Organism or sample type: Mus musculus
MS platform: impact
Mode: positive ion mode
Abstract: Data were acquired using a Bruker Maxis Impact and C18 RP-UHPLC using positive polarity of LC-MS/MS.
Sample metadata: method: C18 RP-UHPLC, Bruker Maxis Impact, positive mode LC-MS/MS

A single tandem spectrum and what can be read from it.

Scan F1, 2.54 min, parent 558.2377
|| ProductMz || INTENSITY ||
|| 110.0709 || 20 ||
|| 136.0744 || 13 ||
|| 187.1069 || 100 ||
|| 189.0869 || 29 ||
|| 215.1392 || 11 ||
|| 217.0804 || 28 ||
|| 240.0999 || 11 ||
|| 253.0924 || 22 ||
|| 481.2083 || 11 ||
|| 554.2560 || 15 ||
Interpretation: Fragments with one fitting formula: 110.0709 C5H8N3+. Possible markers: 110.0709 (histidine immonium). No confident formula. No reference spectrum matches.
